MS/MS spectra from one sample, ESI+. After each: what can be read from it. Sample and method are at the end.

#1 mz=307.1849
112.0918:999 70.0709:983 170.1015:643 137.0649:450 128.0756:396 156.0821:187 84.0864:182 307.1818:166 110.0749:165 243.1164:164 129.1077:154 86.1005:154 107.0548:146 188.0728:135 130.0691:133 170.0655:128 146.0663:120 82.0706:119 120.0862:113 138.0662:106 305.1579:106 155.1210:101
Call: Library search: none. No formula scored well. Observed at 185 s.

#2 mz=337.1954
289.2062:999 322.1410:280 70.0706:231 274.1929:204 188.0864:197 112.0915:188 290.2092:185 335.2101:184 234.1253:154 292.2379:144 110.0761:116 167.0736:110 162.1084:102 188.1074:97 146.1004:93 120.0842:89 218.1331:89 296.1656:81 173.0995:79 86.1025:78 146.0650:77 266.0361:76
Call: Likely calcium adduct ion: CaC14H35NO3S+. (p = 0.59). Observed at 190 s.

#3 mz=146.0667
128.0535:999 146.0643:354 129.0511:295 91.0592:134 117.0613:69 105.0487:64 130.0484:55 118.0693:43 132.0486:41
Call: C6H12NOS+; most likely C6H11NOS as [M+H]+. No structure assigned. (p = 0.88). Observed at 191 s.
Annotated peaks: 91.0592 C4H11S+; 118.0693 C5H12NS+; 128.0535 C6H10NS+; 132.0486 C5H10NOS+; 146.0643 precursor

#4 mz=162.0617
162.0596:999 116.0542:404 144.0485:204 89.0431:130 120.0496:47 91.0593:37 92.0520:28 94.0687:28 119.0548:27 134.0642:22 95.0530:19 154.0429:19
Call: C6H12NO2S+; most likely C6H11NO2S as [M+H]+. No structure assigned. (p = 0.84). Observed at 203 s.
Annotated peaks: 89.0431 C4H9S+; 91.0593 C4H11S+; 92.0520 C3H10NS+; 116.0542 C5H10NS+; 120.0496 C4H10NOS+; 134.0642 C5H12NOS+; 144.0485 C6H10NOS+; 162.0596 precursor

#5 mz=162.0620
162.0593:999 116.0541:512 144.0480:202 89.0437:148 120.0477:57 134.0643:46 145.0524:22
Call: C6H12NO2S+; most likely C6H11NO2S as [M+H]+. No structure assigned. (p = 0.85). Observed at 205 s.
Annotated peaks: 89.0437 C4H9S+; 116.0541 C5H10NS+; 120.0477 C4H10NOS+; 134.0643 C5H12NOS+; 144.0480 C6H10NOS+; 162.0593 precursor

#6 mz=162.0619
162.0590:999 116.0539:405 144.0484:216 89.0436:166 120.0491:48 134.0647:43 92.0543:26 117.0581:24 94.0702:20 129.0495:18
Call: C6H12NO2S+; most likely C6H11NO2S as [M+H]+. No structure assigned. (p = 0.85). Observed at 209 s.
Annotated peaks: 89.0436 C4H9S+; 92.0543 C3H10NS+; 116.0539 C5H10NS+; 120.0491 C4H10NOS+; 134.0647 C5H12NOS+; 144.0484 C6H10NOS+; 162.0590 precursor

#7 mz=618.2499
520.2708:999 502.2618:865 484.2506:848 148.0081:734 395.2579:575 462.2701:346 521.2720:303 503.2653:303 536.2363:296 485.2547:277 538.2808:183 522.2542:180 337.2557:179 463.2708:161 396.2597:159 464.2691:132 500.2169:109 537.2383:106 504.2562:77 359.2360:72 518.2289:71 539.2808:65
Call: Ion formula probably C26H46NNaO10PS+. Observed at 252 s.

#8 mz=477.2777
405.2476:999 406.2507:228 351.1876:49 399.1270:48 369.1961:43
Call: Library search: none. Candidate ion formulas, none certain: C29H37N2O4+ (69% of fragment height). Observed at 267 s.

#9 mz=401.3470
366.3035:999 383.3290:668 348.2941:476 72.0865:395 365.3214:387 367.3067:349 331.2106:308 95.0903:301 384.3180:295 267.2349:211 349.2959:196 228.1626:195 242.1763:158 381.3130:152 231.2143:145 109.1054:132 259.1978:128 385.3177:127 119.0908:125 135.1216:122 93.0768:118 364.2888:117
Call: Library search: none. No formula scored well. Observed at 289 s.

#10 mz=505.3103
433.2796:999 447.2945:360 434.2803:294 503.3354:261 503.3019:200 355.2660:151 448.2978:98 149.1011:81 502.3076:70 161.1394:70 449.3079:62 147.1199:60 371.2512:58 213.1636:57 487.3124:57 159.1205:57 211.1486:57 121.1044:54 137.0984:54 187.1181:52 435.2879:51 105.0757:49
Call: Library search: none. No formula scored well. Observed at 301 s.

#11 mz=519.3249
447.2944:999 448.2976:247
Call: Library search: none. Candidate ion formulas, none certain: C32H43N2O4+ (85% of fragment height). Observed at 313 s.

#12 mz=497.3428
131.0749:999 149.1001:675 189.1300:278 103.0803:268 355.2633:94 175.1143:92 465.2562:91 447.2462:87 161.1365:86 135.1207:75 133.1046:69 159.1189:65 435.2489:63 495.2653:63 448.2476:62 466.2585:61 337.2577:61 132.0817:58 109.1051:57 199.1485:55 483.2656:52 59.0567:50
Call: Ion formula probably C27H49N2O4S+. This ion alone may not settle the call. (p = 0.54). Observed at 317 s.
Annotated peaks: 132.0817 C9H10N+; 133.1046 C7H17S+; 149.1001 C7H17OS+; 159.1189 C12H15+; 161.1365 C9H21S+; 175.1143 C12H15O+; 189.1300 C13H17O+; 199.1485 C15H19+

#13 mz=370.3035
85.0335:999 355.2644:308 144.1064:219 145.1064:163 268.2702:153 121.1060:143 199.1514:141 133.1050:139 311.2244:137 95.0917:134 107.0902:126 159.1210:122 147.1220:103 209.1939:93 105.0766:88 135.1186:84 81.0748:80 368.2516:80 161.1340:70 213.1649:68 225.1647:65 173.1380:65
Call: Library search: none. No formula scored well. Observed at 364 s.

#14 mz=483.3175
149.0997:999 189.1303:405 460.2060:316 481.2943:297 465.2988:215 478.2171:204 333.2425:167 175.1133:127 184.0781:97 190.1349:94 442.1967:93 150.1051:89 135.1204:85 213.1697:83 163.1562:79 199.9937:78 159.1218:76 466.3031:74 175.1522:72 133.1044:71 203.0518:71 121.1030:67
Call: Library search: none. No formula scored well. Observed at 365 s.

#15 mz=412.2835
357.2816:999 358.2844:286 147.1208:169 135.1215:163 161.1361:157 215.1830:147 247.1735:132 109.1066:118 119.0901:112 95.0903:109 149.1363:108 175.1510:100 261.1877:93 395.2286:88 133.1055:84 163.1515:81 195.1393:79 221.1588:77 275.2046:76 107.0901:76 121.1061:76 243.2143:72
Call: Ion formula probably C26H38NO3+. The call may need more than this one scan. Observed at 374 s.

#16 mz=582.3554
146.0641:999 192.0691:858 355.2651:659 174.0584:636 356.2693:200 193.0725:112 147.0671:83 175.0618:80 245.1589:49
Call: Ion formula probably C30H50N3O6S+. The selected precursor is its M+2 isotope peak. (p = 0.62). Observed at 379 s.

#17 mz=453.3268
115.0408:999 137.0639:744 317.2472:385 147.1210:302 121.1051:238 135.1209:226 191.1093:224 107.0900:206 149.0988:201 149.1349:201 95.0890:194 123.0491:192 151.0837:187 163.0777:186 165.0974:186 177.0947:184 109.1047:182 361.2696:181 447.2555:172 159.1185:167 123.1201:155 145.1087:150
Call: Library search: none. No formula scored well. Observed at 420 s.

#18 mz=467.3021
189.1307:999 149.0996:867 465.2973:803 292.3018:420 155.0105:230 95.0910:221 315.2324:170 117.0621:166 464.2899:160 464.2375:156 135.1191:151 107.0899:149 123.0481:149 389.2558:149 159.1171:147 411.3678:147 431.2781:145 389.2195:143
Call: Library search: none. No formula scored well. Observed at 422 s.

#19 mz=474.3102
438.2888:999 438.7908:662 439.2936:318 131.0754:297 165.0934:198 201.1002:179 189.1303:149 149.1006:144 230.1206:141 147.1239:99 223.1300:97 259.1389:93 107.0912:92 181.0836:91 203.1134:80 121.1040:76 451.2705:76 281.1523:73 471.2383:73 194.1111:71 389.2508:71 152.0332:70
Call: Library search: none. No formula scored well. Losses from the precursor: 2 H2O to 438.2888. Observed at 428 s.

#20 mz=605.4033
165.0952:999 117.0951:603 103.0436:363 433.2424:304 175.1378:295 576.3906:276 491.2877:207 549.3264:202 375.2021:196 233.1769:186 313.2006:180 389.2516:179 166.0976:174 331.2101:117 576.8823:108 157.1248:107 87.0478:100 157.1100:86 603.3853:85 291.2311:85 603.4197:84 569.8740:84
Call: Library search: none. No formula scored well. Observed at 470 s.

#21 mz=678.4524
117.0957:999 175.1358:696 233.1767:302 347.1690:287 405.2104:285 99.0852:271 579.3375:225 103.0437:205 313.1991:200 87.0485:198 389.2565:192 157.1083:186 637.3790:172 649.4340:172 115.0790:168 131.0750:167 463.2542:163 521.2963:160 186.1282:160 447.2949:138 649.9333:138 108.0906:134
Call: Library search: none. No formula scored well. Observed at 479 s.

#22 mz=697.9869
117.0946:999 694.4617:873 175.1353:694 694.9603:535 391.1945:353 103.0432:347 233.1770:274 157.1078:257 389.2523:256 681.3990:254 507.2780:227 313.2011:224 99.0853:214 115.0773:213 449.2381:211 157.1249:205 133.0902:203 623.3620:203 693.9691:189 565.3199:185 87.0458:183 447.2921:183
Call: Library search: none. No formula scored well. Observed at 479 s.

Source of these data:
Species: Mus musculus
Acquired on: impact
Infection phase: post
Latitude and longitude as deposited: 32.84 N, 117.26 W
Time: day 7 post-infection
Health: healthy
Treatment: uninfected control
Extract: 50% methanol
Material: feces
Method: LC-MS C18 positive ESI, maXis Impact
Tags: Chagas, fecal, Trypanosoma cruzi
